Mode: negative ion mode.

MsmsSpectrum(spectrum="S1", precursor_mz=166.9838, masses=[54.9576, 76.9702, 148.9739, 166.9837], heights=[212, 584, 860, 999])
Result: Best ion formula, uncertain: C4H7O3S2-. A better scan would help confirm this. Retention time: 15.6 min. Collision energy 77.
Peaks:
- 76.9702 CHO2S- (C3H6OS lost)
- 148.9739 C4H5O2S2- (H2O lost)
- 166.9837 C4H7O3S2- precursor

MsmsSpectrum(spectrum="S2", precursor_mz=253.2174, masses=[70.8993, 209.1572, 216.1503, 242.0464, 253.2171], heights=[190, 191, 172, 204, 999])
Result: C16H29O2-; most likely C16H30O2 as [M-H]-. No structure assigned. Retention time: 15.6 min. Collision energy 77.

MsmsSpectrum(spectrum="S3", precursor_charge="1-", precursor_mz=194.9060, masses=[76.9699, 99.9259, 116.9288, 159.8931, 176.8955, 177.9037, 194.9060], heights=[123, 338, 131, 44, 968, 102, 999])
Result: Likely inorganic or metal-containing ion. Retention time: 15.6 min. Collision energy 77.

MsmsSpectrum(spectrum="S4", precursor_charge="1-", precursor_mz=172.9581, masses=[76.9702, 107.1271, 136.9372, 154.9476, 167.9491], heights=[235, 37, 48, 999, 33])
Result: Best ion formula, uncertain: C2H5O5S2-. A better scan would help confirm this. Retention time: 15.6 min. Collision energy 77.
Peaks:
- 76.9702 CHO2S- (CH4O3S lost)
- 136.9372 C2HO3S2- (2 H2O lost)
- 154.9476 C2H3O4S2- (H2O lost)

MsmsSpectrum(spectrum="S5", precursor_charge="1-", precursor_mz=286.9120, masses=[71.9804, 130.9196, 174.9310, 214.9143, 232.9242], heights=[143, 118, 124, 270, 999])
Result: Likely inorganic or metal-containing ion. A better scan would help confirm this. Retention time: 15.6 min. Collision energy 77.

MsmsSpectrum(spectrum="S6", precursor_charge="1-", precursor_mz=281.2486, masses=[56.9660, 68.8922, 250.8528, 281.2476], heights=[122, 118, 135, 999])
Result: Ion formula C18H33O2-; adduct and structure open. Retention time: 15.6 min. Collision energy 77.

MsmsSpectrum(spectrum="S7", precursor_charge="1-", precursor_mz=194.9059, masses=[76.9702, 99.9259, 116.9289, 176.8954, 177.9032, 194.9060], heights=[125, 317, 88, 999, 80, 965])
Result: Likely inorganic or metal-containing ion. Retention time: 15.6 min. Collision energy 77.

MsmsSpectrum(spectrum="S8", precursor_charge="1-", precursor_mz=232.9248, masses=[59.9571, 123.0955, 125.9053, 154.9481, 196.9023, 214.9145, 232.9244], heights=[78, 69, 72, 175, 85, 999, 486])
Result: Likely inorganic or metal-containing ion. Retention time: 15.6 min. Collision energy 77.

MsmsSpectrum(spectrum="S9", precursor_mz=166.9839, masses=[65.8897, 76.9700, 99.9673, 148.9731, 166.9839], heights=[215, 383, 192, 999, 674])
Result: Likely inorganic or metal-containing ion. Retention time: 15.6 min. Collision energy 77.

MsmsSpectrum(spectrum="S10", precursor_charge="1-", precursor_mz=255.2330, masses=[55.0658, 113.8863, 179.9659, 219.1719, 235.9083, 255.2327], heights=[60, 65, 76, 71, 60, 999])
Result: Best ion formula, uncertain: C16H31O2-. Retention time: 15.6 min. Collision energy 77.

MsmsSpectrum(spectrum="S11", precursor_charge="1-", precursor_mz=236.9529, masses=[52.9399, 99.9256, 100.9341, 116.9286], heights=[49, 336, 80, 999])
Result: Likely inorganic or metal-containing ion. A better scan would help confirm this. Retention time: 15.6 min. Collision energy 77.

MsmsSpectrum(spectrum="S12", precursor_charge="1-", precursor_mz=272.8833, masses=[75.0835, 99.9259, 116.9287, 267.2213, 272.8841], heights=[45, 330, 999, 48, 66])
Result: Likely inorganic or metal-containing ion. Retention time: 15.6 min. Collision energy 77.

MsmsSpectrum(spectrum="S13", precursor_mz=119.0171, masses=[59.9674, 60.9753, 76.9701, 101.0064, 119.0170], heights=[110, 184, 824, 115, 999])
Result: Best ion formula, uncertain: C4H7O2S-. Likely class: Sulfonyls. Retention time: 15.6 min. Collision energy 77.
Peaks:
- 60.9753 CHOS- (C3H6O lost)
- 76.9701 CHO2S- (C3H6 lost)
- 101.0064 C4H5OS- (H2O lost)
- 119.0170 C4H7O2S- precursor

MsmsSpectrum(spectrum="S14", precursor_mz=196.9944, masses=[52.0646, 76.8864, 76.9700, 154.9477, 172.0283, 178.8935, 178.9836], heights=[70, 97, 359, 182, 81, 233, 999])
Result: Likely inorganic or metal-containing ion. Retention time: 15.6 min. Collision energy 77.

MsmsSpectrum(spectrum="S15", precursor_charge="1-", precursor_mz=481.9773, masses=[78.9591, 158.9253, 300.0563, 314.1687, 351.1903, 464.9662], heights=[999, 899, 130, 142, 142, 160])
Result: [M-H]- of C9H16N3O14P3; best candidate, uncertain: Cytidine triphosphate, Nc1ccn(C2OC(COP(=O)(O)OP(=O)(O)OP(=O)(O)O)C(O)C2O)c(=O)n1. Much of the strong signal is not assigned to this ion. Retention time: 15.6 min. Collision energy 77.

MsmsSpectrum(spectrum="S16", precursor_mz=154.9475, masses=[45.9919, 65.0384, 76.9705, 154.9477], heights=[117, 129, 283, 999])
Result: Best ion formula, uncertain: C2H3O4S2-. A better scan would help confirm this. The spectrum may be mixed. Retention time: 15.6 min. Collision energy 77.
Peaks:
- 76.9705 CHO2S- (CH2O2S lost)
- 154.9477 C2H3O4S2- precursor

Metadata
Acquired on: Thermo Orbitrap Exploris 240
Run type: pooled QC
This injection: material: Bacterial cells
Project: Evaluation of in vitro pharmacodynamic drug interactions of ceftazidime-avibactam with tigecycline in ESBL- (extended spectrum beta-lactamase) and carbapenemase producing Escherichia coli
